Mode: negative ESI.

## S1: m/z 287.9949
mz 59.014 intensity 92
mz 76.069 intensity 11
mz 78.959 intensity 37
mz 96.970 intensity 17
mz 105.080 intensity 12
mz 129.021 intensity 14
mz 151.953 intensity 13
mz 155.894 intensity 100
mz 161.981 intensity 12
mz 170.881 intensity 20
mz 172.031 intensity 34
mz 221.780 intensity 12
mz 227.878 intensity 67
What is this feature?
Reads as inorganic or metal-containing ion. The spectrum may be mixed. Eluted at 1.1 min. Collision energy 40.

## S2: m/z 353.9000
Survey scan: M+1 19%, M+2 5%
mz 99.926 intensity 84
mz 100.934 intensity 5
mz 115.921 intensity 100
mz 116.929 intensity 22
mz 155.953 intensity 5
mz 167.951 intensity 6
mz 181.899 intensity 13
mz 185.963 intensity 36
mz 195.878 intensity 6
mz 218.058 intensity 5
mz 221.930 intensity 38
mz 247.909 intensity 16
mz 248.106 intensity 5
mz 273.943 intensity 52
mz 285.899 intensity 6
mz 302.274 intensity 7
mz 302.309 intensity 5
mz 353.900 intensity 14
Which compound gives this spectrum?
Reads as inorganic or metal-containing ion. Eluted at 1.1 min. Collision energy 40.

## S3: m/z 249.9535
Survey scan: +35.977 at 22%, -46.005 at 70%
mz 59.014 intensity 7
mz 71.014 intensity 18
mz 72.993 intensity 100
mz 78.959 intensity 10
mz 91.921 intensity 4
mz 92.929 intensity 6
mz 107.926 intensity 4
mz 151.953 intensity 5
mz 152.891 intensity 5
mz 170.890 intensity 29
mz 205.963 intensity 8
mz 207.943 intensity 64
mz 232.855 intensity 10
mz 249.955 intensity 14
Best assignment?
Mass differences fit C2H2O to 207.943. Eluted at 1.1 min. Collision energy 40.

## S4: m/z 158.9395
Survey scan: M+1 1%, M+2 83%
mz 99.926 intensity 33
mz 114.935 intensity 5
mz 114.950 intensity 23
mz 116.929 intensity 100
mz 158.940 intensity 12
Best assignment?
Reads as inorganic or metal-containing ion. Eluted at 1.1 min. Collision energy 40.

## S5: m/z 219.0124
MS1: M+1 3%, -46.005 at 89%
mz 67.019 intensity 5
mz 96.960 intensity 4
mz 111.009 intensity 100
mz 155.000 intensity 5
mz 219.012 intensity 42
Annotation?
Formula candidates: C11H7O3S-, score 0.17. Eluted at 1.1 min. Collision energy 40.

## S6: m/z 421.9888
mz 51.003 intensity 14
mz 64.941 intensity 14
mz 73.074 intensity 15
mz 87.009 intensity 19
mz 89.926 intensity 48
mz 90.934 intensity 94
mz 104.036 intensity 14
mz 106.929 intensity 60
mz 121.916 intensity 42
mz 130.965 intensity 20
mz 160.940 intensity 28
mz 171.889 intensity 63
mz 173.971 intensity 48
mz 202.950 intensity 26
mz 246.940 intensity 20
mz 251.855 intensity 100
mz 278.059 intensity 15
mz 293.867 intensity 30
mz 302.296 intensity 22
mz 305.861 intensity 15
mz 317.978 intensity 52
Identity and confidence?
Reads as inorganic or metal-containing ion. Eluted at 1.1 min. Collision energy 40.

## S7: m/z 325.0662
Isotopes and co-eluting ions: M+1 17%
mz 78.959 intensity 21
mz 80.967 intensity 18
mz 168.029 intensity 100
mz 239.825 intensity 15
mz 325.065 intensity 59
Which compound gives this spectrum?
[M+Na-2H]- of C11H16N2O8; probably spaglumic acid, CC(=O)NC(CC(=O)O)C(=O)NC(CCC(=O)O)C(=O)O or a near isomer. This ion alone may not settle the call. Eluted at 1.1 min. Collision energy 40.

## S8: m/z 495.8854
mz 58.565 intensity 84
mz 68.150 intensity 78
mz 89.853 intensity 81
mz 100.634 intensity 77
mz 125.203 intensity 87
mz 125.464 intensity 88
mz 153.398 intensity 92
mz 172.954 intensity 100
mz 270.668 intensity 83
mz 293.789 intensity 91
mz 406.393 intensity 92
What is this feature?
Reads as inorganic or metal-containing ion. A better scan would help confirm this. Eluted at 1.1 min. Collision energy 40.

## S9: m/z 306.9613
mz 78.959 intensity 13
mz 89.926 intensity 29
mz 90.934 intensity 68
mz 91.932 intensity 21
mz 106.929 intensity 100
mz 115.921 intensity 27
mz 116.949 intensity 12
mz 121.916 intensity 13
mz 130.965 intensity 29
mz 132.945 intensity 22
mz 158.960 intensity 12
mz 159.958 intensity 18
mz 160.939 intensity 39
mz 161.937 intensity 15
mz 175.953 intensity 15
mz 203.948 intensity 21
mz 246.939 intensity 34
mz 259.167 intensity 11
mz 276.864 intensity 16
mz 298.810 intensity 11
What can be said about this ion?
Reads as inorganic or metal-containing ion. Eluted at 1.1 min. Collision energy 40.

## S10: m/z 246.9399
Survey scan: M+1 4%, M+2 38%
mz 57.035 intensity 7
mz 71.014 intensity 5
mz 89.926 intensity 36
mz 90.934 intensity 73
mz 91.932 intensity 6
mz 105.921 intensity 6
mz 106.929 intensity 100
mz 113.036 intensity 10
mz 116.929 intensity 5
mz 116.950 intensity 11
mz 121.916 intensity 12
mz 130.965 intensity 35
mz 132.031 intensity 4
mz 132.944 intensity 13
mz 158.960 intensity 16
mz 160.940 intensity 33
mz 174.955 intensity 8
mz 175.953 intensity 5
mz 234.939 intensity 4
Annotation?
Reads as inorganic or metal-containing ion. Eluted at 1.1 min. Collision energy 40.

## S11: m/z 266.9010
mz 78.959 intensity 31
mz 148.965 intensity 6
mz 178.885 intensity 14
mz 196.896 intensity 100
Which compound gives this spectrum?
Reads as inorganic or metal-containing ion. Eluted at 1.1 min. Collision energy 40.

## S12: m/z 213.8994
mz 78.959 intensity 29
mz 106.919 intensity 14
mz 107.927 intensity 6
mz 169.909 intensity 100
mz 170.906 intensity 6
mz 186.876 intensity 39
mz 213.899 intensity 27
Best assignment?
Reads as inorganic or metal-containing ion. Eluted at 1.1 min. Collision energy 40.

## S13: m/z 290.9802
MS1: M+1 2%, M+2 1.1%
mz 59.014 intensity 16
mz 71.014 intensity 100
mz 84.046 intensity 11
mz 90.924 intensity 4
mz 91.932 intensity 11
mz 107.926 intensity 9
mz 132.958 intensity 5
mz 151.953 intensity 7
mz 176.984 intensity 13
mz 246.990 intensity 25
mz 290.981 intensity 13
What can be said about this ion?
Mass differences fit CO2 to 246.990. Eluted at 1.1 min. Collision energy 40.

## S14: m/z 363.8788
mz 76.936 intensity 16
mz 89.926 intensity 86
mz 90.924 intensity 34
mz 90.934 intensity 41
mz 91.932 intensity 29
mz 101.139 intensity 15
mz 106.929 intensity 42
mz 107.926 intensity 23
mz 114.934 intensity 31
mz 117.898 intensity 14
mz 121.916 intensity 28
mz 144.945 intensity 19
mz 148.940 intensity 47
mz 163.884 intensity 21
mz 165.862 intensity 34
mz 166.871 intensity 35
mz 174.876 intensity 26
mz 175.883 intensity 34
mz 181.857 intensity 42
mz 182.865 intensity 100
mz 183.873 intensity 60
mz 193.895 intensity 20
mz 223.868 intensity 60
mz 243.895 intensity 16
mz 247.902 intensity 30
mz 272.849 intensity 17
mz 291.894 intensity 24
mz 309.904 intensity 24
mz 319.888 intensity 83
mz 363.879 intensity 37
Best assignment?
Reads as inorganic or metal-containing ion. Eluted at 1.1 min. Collision energy 40.

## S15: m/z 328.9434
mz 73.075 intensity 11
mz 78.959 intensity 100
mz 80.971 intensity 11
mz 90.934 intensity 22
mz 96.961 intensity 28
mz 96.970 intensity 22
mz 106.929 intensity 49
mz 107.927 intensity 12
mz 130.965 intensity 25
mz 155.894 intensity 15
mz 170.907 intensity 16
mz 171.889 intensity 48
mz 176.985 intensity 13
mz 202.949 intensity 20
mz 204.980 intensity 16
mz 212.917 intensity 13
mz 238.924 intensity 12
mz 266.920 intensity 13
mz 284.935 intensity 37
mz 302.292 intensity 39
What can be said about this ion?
Reads as inorganic or metal-containing ion. Eluted at 1.1 min. Collision energy 40.

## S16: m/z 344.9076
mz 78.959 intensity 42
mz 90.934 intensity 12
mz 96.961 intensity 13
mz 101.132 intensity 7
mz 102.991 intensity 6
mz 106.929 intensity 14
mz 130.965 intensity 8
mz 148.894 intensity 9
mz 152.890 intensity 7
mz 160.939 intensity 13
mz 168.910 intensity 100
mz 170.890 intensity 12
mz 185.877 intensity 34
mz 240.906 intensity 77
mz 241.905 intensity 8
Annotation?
Reads as inorganic or metal-containing ion. Eluted at 1.1 min. Collision energy 40.

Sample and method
Species: Mus musculus
Acquired on: Thermo Q Exactive HF hybrid Orbitrap
Run details: strain: C57 (wild-type control for Shank3b); genotype: wild type; material: anterior cingulate cortex; treatment: WT; sample source: Anterior Cingulate Cortex; chromatography: Reversed phase; Thermo Hypersil GOLD aQ (100 x 2.1mm,1.9um)
Data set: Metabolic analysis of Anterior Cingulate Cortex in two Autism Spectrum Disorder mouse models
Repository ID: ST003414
